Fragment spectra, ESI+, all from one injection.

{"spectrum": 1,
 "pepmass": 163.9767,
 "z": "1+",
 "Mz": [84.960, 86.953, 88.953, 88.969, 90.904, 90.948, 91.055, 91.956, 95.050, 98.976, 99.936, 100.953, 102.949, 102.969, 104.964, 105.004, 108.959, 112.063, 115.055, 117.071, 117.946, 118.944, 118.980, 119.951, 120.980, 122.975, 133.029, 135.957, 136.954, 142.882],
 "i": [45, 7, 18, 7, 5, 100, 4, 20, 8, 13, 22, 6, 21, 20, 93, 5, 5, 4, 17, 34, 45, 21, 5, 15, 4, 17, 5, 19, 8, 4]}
Likely inorganic or metal-containing ion. (p = 0.80). Retention time: 8.7 min.

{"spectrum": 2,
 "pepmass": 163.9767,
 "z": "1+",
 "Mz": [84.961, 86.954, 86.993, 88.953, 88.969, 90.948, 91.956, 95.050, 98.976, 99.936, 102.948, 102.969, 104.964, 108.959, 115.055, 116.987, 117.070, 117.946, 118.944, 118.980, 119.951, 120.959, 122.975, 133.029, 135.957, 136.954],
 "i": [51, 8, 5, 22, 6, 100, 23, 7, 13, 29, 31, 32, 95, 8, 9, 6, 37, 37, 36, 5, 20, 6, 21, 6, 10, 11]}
Likely inorganic or metal-containing ion. (p = 0.80). Retention time: 8.7 min.

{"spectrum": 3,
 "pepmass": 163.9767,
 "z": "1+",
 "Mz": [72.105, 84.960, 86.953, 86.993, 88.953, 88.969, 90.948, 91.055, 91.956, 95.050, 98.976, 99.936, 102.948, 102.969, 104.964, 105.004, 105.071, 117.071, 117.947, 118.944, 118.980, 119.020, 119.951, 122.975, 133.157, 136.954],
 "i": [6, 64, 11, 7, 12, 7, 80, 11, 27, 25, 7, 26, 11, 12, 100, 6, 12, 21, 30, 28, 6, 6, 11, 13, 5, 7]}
Likely inorganic or metal-containing ion. (p = 0.80). Retention time: 8.9 min.

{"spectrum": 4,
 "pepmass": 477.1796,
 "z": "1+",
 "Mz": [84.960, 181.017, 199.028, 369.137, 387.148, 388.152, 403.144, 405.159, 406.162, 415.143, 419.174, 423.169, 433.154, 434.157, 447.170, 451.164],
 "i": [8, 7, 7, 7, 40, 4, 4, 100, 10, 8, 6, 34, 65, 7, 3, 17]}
Ranked ion formulas (unconfirmed): C21H33O10S+, score 0.42; C18H35N2NaO7PS+, score 0.18. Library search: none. Retention time: 8.9 min.

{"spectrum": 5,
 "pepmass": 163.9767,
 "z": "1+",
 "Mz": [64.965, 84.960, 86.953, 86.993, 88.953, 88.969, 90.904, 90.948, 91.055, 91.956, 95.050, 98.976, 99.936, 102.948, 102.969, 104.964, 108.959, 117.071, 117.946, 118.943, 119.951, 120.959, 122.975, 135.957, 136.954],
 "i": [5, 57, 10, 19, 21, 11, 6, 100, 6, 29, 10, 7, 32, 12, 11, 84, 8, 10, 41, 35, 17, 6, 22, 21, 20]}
Likely inorganic or metal-containing ion. (p = 0.80). Retention time: 8.9 min.

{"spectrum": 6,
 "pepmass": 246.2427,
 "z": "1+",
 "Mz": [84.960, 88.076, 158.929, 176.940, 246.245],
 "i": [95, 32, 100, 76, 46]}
Ion formula probably C14H32NO2+. Some main peaks are unassigned, so the spectrum may be mixed. Retention time: 8.9 min.

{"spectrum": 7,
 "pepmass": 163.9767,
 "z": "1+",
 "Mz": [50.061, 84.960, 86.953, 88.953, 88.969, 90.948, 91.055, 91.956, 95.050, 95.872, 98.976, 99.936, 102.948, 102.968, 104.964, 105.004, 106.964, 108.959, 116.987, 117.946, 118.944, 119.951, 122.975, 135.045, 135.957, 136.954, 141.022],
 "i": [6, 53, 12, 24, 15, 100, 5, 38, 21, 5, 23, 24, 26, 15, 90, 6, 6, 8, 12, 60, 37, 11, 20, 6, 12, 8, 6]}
Likely inorganic or metal-containing ion. (p = 0.80). Retention time: 9.0 min.

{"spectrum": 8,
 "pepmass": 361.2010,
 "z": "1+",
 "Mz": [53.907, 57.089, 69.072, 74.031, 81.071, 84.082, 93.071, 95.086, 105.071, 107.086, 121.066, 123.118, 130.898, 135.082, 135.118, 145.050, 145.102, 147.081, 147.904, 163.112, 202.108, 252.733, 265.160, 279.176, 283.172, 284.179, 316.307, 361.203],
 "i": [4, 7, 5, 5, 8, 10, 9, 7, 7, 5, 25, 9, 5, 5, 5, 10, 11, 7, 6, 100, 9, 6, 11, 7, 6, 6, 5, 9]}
Low-mass fragments fit 163.112 C11H15O+, 145.050 C6H9O4+, 107.086 C8H11+, 105.071 C8H9+, 95.086 C7H11+, 81.071 C6H9+. No confident formula. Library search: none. Retention time: 9.0 min.

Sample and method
Instrument: Thermo Fusion
Run type: standard
Material: metabolite standards
Study: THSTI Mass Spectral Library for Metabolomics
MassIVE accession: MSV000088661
